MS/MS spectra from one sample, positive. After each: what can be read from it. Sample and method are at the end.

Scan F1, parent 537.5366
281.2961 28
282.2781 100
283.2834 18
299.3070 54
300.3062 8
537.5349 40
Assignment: Tentatively N-[2-(hexadecanoylamino)ethyl]hexadecanamide, CCCCCCCCCCCCCCCC(=O)NCCNC(=O)CCCCCCCCCCCCCCC or a related isomer (C34H68N2O2, [M+H]+). Likely class: Fatty Acyls. Retention 448 s.
Candidates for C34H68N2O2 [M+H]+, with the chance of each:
  N-[2-(hexadecanoylamino)ethyl]hexadecanamide, CCCCCCCCCCCCCCCC(=O)NCCNC(=O)CCCCCCCCCCCCCCC (0.67)
  none of these (0.33)
Peak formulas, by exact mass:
  281.2961 C18H37N2+
  282.2781 C18H36NO+
  299.3070 C18H39N2O+
  537.5349 C34H69N2O2+ (precursor)

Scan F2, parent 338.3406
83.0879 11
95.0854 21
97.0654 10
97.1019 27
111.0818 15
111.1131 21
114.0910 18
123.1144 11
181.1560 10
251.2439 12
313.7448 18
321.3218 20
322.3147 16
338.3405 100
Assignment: The ion is C22H44NO+. Retention 463 s.

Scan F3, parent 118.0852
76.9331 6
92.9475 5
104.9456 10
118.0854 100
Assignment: Ion formula probably C5H12NO2+. A better scan would help confirm this. Retention 452 s.

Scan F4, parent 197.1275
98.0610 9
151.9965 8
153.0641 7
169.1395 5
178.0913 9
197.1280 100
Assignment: Ion formula probably C10H17N2O2+. A better scan would help confirm this. Retention 413 s.

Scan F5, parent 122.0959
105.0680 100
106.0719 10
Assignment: Ion formula probably C8H12N+. A better scan would help confirm this. Retention 431 s.

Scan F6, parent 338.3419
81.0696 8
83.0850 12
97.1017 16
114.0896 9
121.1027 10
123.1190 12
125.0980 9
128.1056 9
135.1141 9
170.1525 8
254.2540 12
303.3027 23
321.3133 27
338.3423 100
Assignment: Tentatively the lipid FA 22:1 amide (C22H43NO, [M+H]+). Retention 466 s.

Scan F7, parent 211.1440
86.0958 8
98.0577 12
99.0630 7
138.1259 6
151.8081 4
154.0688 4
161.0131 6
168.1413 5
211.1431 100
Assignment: C11H19N2O2+; most likely C11H18N2O2 as [M+H]+. No structure assigned. Retention 455 s.

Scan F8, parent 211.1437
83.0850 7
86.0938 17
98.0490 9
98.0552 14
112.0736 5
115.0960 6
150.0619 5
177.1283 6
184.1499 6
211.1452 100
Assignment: Ion formula probably C11H19N2O2+. Retention 488 s.

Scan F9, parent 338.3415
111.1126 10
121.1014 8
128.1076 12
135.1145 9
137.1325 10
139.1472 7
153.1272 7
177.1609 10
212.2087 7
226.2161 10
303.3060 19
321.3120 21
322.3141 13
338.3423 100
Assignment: C22H44NO+; most likely C22H43NO as [M+H]+. No structure assigned. Retention 464 s.

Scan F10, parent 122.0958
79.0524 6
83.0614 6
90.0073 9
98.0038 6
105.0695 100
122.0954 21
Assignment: The ion is C8H12N+. A better scan would help confirm this. Retention 425 s.
Peak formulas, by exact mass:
  105.0695 C8H9+ (NH3 lost)
  122.0954 C8H12N+ (precursor)

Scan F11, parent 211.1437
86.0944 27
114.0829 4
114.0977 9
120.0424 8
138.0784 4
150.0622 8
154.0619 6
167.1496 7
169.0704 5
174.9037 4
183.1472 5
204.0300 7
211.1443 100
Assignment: Ion formula probably C11H19N2O2+. Retention 424 s.

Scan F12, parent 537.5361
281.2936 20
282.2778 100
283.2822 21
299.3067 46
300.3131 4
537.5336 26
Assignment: Tentatively N-[2-(hexadecanoylamino)ethyl]hexadecanamide, CCCCCCCCCCCCCCCC(=O)NCCNC(=O)CCCCCCCCCCCCCCC or a related isomer (C34H68N2O2, [M+H]+). Retention 447 s.
Candidates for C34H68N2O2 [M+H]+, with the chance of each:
  N-[2-(hexadecanoylamino)ethyl]hexadecanamide, CCCCCCCCCCCCCCCC(=O)NCCNC(=O)CCCCCCCCCCCCCCC (0.67)
  none of these (0.33)
Peak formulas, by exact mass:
  281.2936 C18H37N2+
  282.2778 C18H36NO+
  299.3067 C18H39N2O+
  537.5336 C34H69N2O2+ (precursor)

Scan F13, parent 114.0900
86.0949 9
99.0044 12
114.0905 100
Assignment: The ion is C6H12NO+. Retention 478 s.

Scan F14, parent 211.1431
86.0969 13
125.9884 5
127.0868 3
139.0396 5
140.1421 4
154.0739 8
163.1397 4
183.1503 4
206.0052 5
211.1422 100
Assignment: C11H19N2O2+; most likely C11H18N2O2 as [M+H]+. No structure assigned. Retention 389 s.
Candidates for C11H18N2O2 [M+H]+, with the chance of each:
  Cyclo(proline-leucine), CC(C)CC1NC(=O)C2CCCN2C1=O (0.34)
  none of these (0.66)
Peak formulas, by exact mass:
  86.0969 C5H12N+
  127.0868 C6H11N2O+ (C5H8O lost)
  140.1421 C9H18N+ (C2HNO2 lost)
  154.0739 C7H10N2O2+•
  211.1422 C11H19N2O2+ (precursor)

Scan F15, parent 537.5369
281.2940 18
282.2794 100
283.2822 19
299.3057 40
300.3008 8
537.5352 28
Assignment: Tentatively N-[2-(hexadecanoylamino)ethyl]hexadecanamide, CCCCCCCCCCCCCCCC(=O)NCCNC(=O)CCCCCCCCCCCCCCC or a related isomer (C34H68N2O2, [M+H]+). Retention 446 s.
Candidates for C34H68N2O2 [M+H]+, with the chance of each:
  N-[2-(hexadecanoylamino)ethyl]hexadecanamide, CCCCCCCCCCCCCCCC(=O)NCCNC(=O)CCCCCCCCCCCCCCC (0.67)
  none of these (0.33)
Peak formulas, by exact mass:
  281.2940 C18H37N2+
  282.2794 C18H36NO+
  299.3057 C18H39N2O+
  537.5352 C34H69N2O2+ (precursor)

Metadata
Source given for the study: Homo sapiens
Mass spectrometer: maXis
Run details: setting: anaerobic; method: C18 reverse phase, positive ESI, maXis Impact HD; medium: reinforced clostridial medium; material: culture supernatant; extract: SPE, 100% methanol elution; strain: Propionibacterium acnes HL038PA1
Title: HMP cultures full set
Repository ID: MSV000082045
